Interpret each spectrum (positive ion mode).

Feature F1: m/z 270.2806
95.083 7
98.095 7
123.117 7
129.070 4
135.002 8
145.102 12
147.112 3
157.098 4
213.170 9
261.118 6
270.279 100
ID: Best ion formula, uncertain: C17H36NO+. RT 13.0 min.

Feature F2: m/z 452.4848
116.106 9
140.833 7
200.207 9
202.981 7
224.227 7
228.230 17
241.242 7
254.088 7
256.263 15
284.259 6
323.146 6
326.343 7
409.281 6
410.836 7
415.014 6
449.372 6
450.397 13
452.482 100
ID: Main product ions: 256.263 C16H34NO+, 228.230 C14H30NO+, 116.106 C6H14NO+. Best ion formula, uncertain: C30H62NO+. RT 14.0 min.

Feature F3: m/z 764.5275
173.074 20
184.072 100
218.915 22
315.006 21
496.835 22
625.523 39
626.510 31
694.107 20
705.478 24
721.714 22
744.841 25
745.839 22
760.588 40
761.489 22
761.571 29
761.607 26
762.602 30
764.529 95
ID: Fragment formulas: 705.478 C41H70O7P+, 625.523 C41H69O4+, 184.072 C5H15NO4P+. Best ion formula, uncertain: C43H75NO8P+. RT 13.2 min.

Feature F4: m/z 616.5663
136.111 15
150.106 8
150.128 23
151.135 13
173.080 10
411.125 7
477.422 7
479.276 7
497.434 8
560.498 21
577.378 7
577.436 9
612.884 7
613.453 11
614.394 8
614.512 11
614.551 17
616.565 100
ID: Mass differences fit C4H8 to 560.498. Best ion formula, uncertain: C38H75NNaO3+. Another ion of the same compound would help confirm this. RT 13.8 min.

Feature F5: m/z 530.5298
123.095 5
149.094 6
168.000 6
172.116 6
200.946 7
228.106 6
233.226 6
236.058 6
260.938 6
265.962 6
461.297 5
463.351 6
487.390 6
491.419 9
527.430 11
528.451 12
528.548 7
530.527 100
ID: Best ion formula, uncertain: C34H69NNaO+. Another ion of the same compound would help confirm this. RT 13.9 min.

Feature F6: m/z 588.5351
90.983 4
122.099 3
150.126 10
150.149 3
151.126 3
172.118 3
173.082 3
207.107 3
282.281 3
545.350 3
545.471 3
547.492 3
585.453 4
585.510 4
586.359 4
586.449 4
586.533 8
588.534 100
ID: Composition C36H71NNaO3+; not identified further. Another ion of the same compound would help confirm this. RT 13.9 min.

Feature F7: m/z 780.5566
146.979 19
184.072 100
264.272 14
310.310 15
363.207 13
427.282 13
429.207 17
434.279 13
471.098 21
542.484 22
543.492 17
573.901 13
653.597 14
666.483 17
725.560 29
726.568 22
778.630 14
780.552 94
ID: Fragment formulas: 666.483 C38H69NO6P+, 310.310 C20H40NO+, 184.072 C5H15NO4P+. Best ion formula, uncertain: C44H79NO8P+. RT 12.9 min.

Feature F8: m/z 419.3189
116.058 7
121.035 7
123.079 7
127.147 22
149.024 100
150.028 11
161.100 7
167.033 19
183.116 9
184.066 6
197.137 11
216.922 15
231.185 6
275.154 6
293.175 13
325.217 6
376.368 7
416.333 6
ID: C26H43O4+; most likely C26H42O4 as [M+H]+. No structure assigned. RT 13.6 min.
Ranked candidates for C26H42O4 [M+H]+: bis(4,6-dimethylheptan-2-yl) benzene-1,2-dicarboxylate, CC(C)CC(C)CC(C)OC(=O)c1ccccc1C(=O)OC(C)CC(C)CC(C)C, p=9%; Di(2,6-dimethyl-4-heptyl) phthalate, CC(C)CC(CC(C)C)OC(=O)c1ccccc1C(=O)OC(CC(C)C)CC(C)C, p=4%; bis(7-methyloctan-2-yl) benzene-1,2-dicarboxylate, CC(C)CCCCC(C)OC(=O)c1ccccc1C(=O)OC(C)CCCCC(C)C, p=3%; other, p=84%

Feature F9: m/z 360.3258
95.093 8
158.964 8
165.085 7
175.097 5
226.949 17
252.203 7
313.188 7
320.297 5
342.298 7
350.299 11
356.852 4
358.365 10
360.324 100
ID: Best ion formula, uncertain: C22H43NNaO+. Another ion of the same compound would help confirm this. RT 13.1 min.

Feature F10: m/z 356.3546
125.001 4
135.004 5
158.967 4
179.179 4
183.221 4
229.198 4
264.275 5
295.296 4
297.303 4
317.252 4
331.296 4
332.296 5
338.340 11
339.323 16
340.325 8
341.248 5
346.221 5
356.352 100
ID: Mass differences fit H2O to 338.340. Fragments: 339.323 C22H43O2+, 338.340 C22H44NO+. Composition C22H46NO2+; not identified further. RT 12.8 min.

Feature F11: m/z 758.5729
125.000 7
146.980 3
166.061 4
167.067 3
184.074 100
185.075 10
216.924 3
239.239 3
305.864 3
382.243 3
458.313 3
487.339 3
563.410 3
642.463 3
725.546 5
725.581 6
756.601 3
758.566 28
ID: Likely the lipid PC 34:2 (C42H80NO8P, [M+H]+). RT 13.0 min.

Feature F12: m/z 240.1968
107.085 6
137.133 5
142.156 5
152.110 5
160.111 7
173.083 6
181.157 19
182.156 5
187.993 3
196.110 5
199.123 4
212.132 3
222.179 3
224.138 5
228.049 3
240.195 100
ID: Best ion formula, uncertain: C14H26NO2+. RT 13.9 min.

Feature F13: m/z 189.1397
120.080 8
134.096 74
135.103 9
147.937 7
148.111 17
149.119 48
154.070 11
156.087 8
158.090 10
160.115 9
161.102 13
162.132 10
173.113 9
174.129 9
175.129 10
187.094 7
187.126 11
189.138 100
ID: Composition C12H17N2+; not identified further. This scan alone may not settle the call. RT 14.0 min.

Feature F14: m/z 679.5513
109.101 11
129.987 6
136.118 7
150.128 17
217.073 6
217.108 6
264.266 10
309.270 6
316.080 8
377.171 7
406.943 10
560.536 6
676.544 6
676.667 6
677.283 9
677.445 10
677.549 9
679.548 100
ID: Best ion formula, uncertain: C39H76NaO7+. Another ion of the same compound would help confirm this. RT 13.7 min.

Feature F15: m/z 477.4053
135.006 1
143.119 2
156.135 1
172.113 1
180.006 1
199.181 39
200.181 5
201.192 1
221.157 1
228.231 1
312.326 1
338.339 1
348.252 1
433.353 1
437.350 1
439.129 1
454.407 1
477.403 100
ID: Main product ions: 199.181 C11H23N2O+, 143.119 C7H15N2O+. Best ion formula, uncertain: C27H54N2NaO3+. RT 13.8 min.

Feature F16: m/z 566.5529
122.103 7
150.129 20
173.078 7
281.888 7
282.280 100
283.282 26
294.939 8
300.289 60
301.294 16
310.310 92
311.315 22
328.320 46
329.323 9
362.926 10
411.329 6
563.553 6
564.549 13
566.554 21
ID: Best ion formula, uncertain: C36H72NO3+. RT 14.0 min.

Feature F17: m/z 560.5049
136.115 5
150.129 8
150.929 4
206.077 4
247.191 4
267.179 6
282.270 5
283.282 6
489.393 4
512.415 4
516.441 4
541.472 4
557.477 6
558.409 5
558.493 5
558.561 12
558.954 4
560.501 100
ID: Composition C34H67NNaO3+; not identified further. Another ion of the same compound would help confirm this. RT 13.3 min.

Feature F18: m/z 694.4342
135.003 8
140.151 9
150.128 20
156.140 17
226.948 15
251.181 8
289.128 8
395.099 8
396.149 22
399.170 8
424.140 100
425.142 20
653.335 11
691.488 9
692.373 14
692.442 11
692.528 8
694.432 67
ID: By mass alone: 156.140 C9H18NO+, 150.128 C10H16N+. No confident formula. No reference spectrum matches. RT 13.7 min.

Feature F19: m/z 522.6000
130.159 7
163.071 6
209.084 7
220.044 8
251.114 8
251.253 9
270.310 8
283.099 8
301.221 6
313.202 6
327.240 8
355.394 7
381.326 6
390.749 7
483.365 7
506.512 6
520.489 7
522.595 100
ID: Best ion formula, uncertain: C36H76N+. This scan alone may not settle the call. RT 12.6 min.

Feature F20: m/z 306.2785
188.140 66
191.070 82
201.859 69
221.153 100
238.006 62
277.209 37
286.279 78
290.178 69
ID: Composition C18H37NNaO+; not identified further. Another ion of the same compound would help confirm this. RT 12.6 min.

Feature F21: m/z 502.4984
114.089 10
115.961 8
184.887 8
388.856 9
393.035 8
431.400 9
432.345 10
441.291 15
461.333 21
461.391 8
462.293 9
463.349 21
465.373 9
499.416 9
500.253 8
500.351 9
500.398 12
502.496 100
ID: Best ion formula, uncertain: C32H65NNaO+. Another ion of the same compound would help confirm this. RT 13.7 min.

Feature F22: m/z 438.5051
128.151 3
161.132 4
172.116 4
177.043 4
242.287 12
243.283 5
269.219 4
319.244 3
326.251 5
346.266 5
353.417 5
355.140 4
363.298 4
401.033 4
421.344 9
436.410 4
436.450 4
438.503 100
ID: Best ion formula, uncertain: C30H64N+. This scan alone may not settle the call. RT 14.3 min.

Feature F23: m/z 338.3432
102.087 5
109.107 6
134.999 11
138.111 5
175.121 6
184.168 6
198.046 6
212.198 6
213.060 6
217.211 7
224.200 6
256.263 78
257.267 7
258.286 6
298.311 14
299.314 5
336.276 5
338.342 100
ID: Best ion formula, uncertain: C22H44NO+. RT 13.1 min.

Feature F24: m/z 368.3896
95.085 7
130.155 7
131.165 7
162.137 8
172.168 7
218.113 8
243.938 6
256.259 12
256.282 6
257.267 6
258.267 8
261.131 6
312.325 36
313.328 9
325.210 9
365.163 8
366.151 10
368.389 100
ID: Mass differences fit C4H8 to 312.325. Fragment formulas: 312.325 C20H42NO+, 172.168 C10H22NO+. Best ion formula, uncertain: C24H50NO+. RT 14.3 min.

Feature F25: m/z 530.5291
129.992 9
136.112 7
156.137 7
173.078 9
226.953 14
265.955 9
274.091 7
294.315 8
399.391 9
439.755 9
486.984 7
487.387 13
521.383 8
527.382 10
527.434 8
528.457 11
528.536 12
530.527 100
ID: Best ion formula, uncertain: C34H69NNaO+. Another ion of the same compound would help confirm this. RT 13.9 min.

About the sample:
Source: Streptococcus parasanguinis
Acquired on: maXis
Material: biofilm extract
Dataset: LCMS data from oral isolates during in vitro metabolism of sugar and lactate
Tags: oral bacteria
